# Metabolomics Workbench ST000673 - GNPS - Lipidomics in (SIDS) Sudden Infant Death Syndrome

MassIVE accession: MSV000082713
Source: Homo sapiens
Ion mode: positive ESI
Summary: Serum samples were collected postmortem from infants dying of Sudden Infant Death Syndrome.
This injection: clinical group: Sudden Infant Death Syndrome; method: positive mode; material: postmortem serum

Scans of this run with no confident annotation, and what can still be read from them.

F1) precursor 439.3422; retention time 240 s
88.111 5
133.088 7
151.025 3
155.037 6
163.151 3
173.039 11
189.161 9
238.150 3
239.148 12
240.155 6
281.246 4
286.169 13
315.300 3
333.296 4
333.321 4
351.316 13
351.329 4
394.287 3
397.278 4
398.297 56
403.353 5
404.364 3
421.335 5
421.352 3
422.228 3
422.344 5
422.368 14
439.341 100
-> Ion formula probably C26H47O5+. A better scan would help confirm this.

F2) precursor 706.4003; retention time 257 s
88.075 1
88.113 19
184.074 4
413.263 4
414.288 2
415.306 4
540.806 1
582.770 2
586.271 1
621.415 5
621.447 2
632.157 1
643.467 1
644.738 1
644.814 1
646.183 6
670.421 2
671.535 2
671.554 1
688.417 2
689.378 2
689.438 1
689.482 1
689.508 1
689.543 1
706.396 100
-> Precursor loses NH3 to 689.378, HCl to 670.421. By mass alone: 88.113 C5H14N+.

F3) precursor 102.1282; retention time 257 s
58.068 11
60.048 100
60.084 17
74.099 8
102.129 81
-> Ion formula probably C6H16N+.

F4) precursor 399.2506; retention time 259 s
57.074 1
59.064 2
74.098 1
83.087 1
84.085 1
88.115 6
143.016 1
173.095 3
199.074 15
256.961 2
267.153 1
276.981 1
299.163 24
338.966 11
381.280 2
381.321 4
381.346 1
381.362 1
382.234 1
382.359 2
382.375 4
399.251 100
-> Likely Tri(butoxyethyl)phosphate, CCCCOCCOP(=O)(OCCOCCCC)OCCOCCCC or a close isomer (C18H39O7P, [M+H]+). Likely class: Organic phosphoric acids and derivatives. (p = 0.84).
Assigned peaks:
m/z 83.087 C6H11+
m/z 199.074 C6H16O5P+
m/z 299.163 C12H28O6P+ (C6H12O lost)
m/z 399.251 C18H40O7P+ (precursor)
Ranked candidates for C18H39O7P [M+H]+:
Tri(butoxyethyl)phosphate, CCCCOCCOP(=O)(OCCOCCCC)OCCOCCCC, p=44%
not listed, p=56%

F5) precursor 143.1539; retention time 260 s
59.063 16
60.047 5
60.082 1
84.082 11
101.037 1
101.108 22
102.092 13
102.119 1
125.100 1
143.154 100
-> Likely formula C8H18N2 ([M+H]+, ion C8H19N2+). Likely class: Organonitrogen compounds. (p = 0.87).
Assigned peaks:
m/z 60.082 C3H10N+ (C5H9N lost)
m/z 84.082 C5H10N+ (C3H9N lost)
m/z 101.108 C5H13N2+ (C3H6 lost)
m/z 143.154 C8H19N2+ (precursor)
Ranked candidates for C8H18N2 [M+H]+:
N,N'-di(propan-2-yl)ethene-1,2-diamine, CC(C)NC=CNC(C)C, p=6%
N,N'-di(propan-2-yl)ethanimidamide, CC(=NC(C)C)NC(C)C, p=6%
not listed, p=88%

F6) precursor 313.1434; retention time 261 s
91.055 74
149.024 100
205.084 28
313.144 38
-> Likely Benzyl butyl phthalate, CCCCOC(=O)c1ccccc1C(=O)OCc1ccccc1 or a close isomer (C19H20O4, [M+H]+). (p = 0.81).
Assigned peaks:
m/z 91.055 C7H7+
m/z 149.024 C8H5O3+ (C11H16O lost)
m/z 313.144 C19H21O4+ (precursor)
Ranked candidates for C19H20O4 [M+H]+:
Benzyl butyl phthalate, CCCCOC(=O)c1ccccc1C(=O)OCc1ccccc1, p=45%
not listed, p=55%

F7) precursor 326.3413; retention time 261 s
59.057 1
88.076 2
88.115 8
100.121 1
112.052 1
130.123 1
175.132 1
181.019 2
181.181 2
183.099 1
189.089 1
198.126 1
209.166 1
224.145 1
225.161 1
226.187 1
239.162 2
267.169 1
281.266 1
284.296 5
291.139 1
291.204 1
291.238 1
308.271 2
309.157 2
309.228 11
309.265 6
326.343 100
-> Precursor loses C3H6 to 284.296. By mass alone: 88.076 C4H10NO+.

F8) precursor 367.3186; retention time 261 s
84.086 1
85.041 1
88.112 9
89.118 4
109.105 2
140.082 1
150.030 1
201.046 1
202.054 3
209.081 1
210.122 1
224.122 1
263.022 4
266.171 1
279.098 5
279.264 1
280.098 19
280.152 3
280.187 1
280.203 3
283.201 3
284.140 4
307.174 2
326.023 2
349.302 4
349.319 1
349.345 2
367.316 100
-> By mass alone: 88.112 C5H14N+, 85.041 C3H5N2O+.

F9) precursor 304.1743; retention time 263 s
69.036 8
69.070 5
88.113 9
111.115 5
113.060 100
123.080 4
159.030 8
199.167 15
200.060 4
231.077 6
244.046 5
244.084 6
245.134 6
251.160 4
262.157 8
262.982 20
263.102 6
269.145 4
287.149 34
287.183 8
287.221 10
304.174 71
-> [M+NH4]+ of C14H22O6; a weak lead is C=C(C)C(=O)OCCOCCOCCOC(=O)C(=C)C or something close to it. (p = 0.52).
Assigned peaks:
m/z 69.070 C5H9+
m/z 113.060 C6H9O2+ (C8H17NO4 lost)
m/z 123.080 C8H11O+ (C6H15NO5 lost)
m/z 159.030 C6H7O5+ (C8H19NO lost)
m/z 287.149 C14H23O6+ (NH3 lost)
m/z 304.174 C14H26NO6+ (precursor)
Ranked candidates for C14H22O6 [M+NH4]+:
C=C(C)C(=O)OCCOCCOCCOC(=O)C(=C)C, p=41%
not listed, p=59%

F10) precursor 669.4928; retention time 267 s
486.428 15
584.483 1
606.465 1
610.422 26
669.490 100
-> Tentatively the lipid SM 30:1;O2 (C35H71N2O6P, [M+Na]+). (p = 0.53).
Assigned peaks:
m/z 606.465 C34H66NNaO4P+ (CH5NO2 lost)
m/z 610.422 C32H62NNaO6P+ (C3H9N lost)
m/z 669.490 C35H71N2NaO6P+ (precursor)

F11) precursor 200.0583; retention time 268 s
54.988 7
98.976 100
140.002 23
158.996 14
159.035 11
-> Probably not a sample metabolite as such: calcium adduct ion, CaC7H14NO3+. (p = 0.58)

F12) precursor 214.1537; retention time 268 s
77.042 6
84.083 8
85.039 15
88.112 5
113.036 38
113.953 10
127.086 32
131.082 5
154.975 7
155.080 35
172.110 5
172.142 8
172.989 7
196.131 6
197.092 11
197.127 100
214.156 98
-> Formula candidates: C8H21N3NaO2+, score 0.14. Precursor loses NH3 to 197.127, C3H9N to 155.080. By mass alone: 85.039 C3H5N2O+.

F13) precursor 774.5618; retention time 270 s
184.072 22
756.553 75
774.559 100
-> Tentatively the lipid PS O-36:2 (C42H80NO9P, [M+H]+). (p = 0.53).
Assigned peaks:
m/z 184.072 C5H15NO4P+
m/z 756.553 C42H79NO8P+ (H2O lost)
m/z 774.559 C42H81NO9P+ (precursor)

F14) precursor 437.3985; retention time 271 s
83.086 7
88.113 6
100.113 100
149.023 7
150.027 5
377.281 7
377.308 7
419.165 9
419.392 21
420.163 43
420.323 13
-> Composition C28H53O3+; not identified further. Another ion of the same compound would help confirm this.

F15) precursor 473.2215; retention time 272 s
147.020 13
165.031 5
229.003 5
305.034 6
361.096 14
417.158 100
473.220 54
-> Formula candidates: C23H39O6P2+, score 0.24. Precursor loses C4H8 to 417.158.

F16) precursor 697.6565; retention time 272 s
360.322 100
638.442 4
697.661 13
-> Ion formula probably C44H86N2NaO2+. A better scan would help confirm this. (p = 0.86).
Assigned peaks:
m/z 360.322 C22H43NNaO+
m/z 697.661 C44H86N2NaO2+ (precursor)

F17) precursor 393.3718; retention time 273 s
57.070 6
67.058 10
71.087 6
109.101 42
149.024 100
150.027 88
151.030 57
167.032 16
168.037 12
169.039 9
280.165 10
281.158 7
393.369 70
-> Ion formula probably C26H49O2+. Another ion of the same compound would help confirm this.

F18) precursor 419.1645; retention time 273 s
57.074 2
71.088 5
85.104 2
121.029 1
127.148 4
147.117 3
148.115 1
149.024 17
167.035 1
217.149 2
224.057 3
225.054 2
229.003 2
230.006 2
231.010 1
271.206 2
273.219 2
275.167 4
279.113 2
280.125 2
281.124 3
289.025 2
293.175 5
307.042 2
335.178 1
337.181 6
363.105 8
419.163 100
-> Precursor loses C4H8 to 363.105. By mass alone: 147.117 C11H15+, 127.148 C9H19+.

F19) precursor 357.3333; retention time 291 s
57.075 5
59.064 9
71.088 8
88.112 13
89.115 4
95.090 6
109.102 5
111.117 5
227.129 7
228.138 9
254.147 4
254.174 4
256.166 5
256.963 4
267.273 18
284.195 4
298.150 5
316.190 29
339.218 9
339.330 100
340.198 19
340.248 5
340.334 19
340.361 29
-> Ion formula probably C22H45O3+. A better scan would help confirm this. Some main peaks are unassigned, so the spectrum may be mixed.
